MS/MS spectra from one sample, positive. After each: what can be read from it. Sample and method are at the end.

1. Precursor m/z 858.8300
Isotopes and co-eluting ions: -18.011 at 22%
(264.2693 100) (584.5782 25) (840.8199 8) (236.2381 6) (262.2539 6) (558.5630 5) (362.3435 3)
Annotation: Tentative composition C56H108NO4+. RT = 16.7 min Energy setting: 25.

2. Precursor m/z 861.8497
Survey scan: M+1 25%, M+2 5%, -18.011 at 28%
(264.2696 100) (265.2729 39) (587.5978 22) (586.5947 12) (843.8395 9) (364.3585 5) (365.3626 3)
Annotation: Composition C56H110NO4+; not identified further. What was isolated is the M+1 isotope of that ion. RT = 17.0 min Energy setting: 25.

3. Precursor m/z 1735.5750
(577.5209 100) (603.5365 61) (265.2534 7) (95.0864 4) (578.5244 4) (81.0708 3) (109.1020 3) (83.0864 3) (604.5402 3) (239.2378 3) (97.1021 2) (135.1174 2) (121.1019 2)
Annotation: Composition C110H208NO12+; not identified further. Another ion of the same compound would help confirm this. Some main peaks are unassigned, so the spectrum may be mixed. RT = 17.1 min Energy setting: 25.

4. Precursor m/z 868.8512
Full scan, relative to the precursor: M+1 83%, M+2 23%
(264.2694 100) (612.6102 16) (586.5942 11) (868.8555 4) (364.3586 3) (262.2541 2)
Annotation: Tentative composition C58H110NO3+. Another ion of the same compound would help confirm this. RT = 17.0 min Energy setting: 25.

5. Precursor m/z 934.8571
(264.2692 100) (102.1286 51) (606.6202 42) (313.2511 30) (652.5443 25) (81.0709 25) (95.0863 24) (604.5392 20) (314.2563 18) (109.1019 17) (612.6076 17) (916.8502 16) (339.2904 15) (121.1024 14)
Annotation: Mass differences fit H2O to 916.8502. Low-mass fragments fit 109.1019 C8H13+, 102.1286 C6H16N+, 95.0863 C7H11+, 81.0709 C6H9+. Formula: undetermined. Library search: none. RT = 16.7 min Energy setting: 25.

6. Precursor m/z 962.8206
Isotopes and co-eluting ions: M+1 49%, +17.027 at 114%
(617.5528 100) (102.1285 29) (95.0864 22)(C7H11+) (663.5385 18)(C44H71O4+) (649.5209 17) (81.0708 17)(C6H9+) (109.1019 12)(C8H13+) (121.1020 11) (97.1020 10)(C7H13+) (135.1174 10)(C10H15+) (83.0864 10)(C6H11+) (93.0707 8)(C7H9+) (131.0861 8)(C10H11+) (311.2376 7)
Annotation: Composition C62H108NO6+; not identified further. Class: Glycerolipids. Estimated probability 0.98. RT = 16.7 min Energy setting: 25.

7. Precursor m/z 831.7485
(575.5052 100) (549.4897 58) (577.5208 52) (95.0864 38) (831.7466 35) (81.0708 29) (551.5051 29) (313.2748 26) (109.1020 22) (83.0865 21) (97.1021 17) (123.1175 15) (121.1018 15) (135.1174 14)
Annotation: Composition C53H99O6+; not identified further. RT = 16.8 min Energy setting: 25.

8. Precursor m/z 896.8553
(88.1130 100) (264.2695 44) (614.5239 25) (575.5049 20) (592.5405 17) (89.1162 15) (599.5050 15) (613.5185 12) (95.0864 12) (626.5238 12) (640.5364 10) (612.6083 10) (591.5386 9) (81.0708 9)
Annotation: Low-mass fragments fit 95.0864 C7H11+, 88.1130 C5H14N+, 81.0708 C6H9+. Formula: undetermined. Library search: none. The spectrum may be mixed. RT = 17.2 min Energy setting: 25.

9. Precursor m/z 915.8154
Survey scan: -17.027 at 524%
(593.5443 100) (616.5400 96) (95.0864 85)(C7H11+) (618.5568 80) (615.5358 79)(C35H71N2O6+) (602.5247 75) (592.5397 71) (81.0709 70)(C6H9+) (617.5527 64)(C35H73N2O6+) (601.5222 53) (109.1021 52)(C8H13+) (594.5456 47) (83.0866 40)(C6H11+) (121.1020 39)
Annotation: Tentative composition C57H107N2O6+. Another ion of the same compound would help confirm this. Estimated probability 0.84. RT = 16.9 min Energy setting: 25.

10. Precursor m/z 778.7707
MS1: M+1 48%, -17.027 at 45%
(239.2379 100) (95.0864 58)(C7H11+) (83.0865 45)(C6H11+) (109.1020 41)(C8H13+) (97.1021 40)(C7H13+) (81.0708 37)(C6H9+) (255.2329 30) (85.1021 30)(C6H13+) (237.2221 26) (123.1176 25)(C9H15+) (257.2486 23)(C16H33O2+) (111.1176 20)(C8H15+) (219.2117 17)(C16H27+) (137.1331 15)(C10H17+)
Annotation: C50H100NO4+; most likely C50H96O4 as [M+NH4]+. No structure assigned. Estimated probability 0.79. RT = 17.1 min Energy setting: 25.

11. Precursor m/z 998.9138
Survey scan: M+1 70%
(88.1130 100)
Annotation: Tentative composition C64H120NO6+. A better scan would help confirm this. Estimated probability 0.70. RT = 17.2 min Energy setting: 25.

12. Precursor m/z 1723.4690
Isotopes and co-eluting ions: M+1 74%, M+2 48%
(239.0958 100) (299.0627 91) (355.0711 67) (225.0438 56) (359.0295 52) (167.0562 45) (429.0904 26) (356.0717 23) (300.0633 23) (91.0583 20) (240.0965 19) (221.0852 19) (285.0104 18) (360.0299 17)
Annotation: Likely siloxane background ion. Estimated probability 0.95. RT = 17.2 min Energy setting: 25.

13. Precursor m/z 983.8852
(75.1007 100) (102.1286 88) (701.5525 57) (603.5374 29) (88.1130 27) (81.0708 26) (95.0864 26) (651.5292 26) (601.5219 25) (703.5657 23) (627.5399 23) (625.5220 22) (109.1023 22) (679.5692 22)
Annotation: Tentative composition C63H116NO6+. Class: Glycerolipids. What was isolated is the M+1 isotope of that ion. Estimated probability 0.87. RT = 16.9 min Energy setting: 25.

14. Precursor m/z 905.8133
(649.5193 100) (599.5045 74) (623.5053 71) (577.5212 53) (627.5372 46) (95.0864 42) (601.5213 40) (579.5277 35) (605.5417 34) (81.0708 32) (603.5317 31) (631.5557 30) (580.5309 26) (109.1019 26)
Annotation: Low-mass fragments fit 109.1019 C8H13+, 95.0864 C7H11+, 81.0708 C6H9+. Formula: undetermined. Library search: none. The spectrum may be mixed. RT = 16.9 min Energy setting: 25.

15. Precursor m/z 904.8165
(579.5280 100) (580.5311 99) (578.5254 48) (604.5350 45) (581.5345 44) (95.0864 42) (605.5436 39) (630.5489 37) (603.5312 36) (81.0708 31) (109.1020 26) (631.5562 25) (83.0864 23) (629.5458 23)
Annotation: Low-mass fragments fit 109.1020 C8H13+, 95.0864 C7H11+, 83.0864 C6H11+, 81.0708 C6H9+. Formula: undetermined. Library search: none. RT = 17.0 min Energy setting: 25.

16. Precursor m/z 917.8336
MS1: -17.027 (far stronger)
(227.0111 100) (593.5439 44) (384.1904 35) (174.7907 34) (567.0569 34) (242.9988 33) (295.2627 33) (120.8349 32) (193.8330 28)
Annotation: Tentative composition C57H109N2O6+. Another ion of the same compound would help confirm this. RT = 17.0 min Energy setting: 25.

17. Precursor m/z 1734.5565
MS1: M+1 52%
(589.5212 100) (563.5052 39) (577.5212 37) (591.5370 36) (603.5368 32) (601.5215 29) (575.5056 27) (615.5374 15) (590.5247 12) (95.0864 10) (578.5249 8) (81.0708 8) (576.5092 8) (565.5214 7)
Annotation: Composition C114H205O10+; not identified further. Another ion of the same compound would help confirm this. Some main peaks are unassigned, so the spectrum may be mixed. RT = 17.0 min Energy setting: 25.

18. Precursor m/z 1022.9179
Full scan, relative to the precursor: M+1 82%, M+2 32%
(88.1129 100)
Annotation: Tentative composition C66H120NO6+. A better scan would help confirm this. Estimated probability 0.76. RT = 17.0 min Energy setting: 25.

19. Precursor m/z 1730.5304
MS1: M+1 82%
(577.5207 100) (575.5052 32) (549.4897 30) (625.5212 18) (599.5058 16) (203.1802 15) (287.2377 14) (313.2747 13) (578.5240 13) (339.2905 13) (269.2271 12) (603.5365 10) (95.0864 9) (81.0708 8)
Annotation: Tentative composition C114H201O10+. Another ion of the same compound would help confirm this. Some main peaks are unassigned, so the spectrum may be mixed. RT = 16.7 min Energy setting: 25.

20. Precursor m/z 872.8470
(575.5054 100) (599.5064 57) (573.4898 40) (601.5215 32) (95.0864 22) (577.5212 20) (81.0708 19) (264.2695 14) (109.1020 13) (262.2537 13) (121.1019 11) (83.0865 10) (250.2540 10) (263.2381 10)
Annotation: Low-mass fragments fit 109.1020 C8H13+, 95.0864 C7H11+, 83.0865 C6H11+, 81.0708 C6H9+. Formula: undetermined. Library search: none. The spectrum may be mixed. RT = 16.9 min Energy setting: 25.

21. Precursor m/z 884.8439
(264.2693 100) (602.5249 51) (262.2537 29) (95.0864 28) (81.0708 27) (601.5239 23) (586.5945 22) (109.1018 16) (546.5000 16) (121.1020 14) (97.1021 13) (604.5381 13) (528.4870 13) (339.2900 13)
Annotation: Low-mass fragments fit 109.1018 C8H13+, 97.1021 C7H13+, 95.0864 C7H11+, 81.0708 C6H9+. Formula: undetermined. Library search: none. RT = 16.8 min Energy setting: 25.

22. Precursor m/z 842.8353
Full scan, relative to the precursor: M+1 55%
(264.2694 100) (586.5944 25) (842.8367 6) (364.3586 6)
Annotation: Composition C56H108NO3+; not identified further. Another ion of the same compound would help confirm this. RT = 17.0 min Energy setting: 25.

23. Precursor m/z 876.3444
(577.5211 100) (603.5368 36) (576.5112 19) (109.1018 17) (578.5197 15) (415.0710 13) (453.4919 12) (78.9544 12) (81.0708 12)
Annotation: Low-mass fragments fit 109.1018 C8H13+, 81.0708 C6H9+. Formula: undetermined. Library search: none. The spectrum may be mixed. RT = 17.1 min Energy setting: 25.

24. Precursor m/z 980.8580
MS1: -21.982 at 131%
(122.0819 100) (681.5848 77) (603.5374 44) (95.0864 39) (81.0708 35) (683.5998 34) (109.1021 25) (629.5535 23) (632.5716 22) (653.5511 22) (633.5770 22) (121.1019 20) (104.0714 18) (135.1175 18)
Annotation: Low-mass fragments fit 135.1175 C10H15+, 122.0819 C4H12NO3+, 109.1021 C8H13+, 104.0714 C4H10NO2+, 95.0864 C7H11+, 81.0708 C6H9+. Formula: undetermined. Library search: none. RT = 17.1 min Energy setting: 25.

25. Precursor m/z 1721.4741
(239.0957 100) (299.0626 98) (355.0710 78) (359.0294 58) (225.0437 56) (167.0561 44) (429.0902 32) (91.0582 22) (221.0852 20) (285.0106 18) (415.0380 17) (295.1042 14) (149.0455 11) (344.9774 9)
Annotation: Likely siloxane background ion. Estimated probability 0.95. RT = 17.2 min Energy setting: 25.

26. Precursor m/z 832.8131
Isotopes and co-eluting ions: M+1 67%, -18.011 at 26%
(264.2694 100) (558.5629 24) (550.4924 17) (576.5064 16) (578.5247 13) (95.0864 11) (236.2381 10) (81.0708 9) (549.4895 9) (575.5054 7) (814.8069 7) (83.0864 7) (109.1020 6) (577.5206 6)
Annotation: Low-mass fragments fit 109.1020 C8H13+, 95.0864 C7H11+, 83.0864 C6H11+, 81.0708 C6H9+. Formula: undetermined. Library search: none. RT = 16.7 min Energy setting: 25.

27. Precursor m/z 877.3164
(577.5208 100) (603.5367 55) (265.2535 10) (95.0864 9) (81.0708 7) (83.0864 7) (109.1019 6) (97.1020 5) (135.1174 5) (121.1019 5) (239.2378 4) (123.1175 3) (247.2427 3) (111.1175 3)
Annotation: Low-mass fragments fit 109.1019 C8H13+, 97.1020 C7H13+, 95.0864 C7H11+, 83.0864 C6H11+, 81.0708 C6H9+. Formula: undetermined. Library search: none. The spectrum may be mixed. RT = 17.1 min Energy setting: 25.

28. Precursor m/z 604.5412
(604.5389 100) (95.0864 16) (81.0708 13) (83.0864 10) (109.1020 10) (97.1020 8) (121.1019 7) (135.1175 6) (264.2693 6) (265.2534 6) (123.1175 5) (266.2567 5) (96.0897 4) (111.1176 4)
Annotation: Tentative composition C39H71O4+. RT = 16.9 min Energy setting: 25.

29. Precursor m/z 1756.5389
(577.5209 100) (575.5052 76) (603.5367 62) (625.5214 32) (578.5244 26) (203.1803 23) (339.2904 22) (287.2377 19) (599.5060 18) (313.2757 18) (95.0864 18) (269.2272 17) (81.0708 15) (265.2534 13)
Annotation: Tentative composition C114H204NaO10+. Another ion of the same compound would help confirm this. Some main peaks are unassigned, so the spectrum may be mixed. RT = 16.7 min Energy setting: 25.

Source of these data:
MS platform: Thermo Q Exactive Plus Orbitrap
Run type: pooled QC
Method: positive mode, reversed phase C18
Run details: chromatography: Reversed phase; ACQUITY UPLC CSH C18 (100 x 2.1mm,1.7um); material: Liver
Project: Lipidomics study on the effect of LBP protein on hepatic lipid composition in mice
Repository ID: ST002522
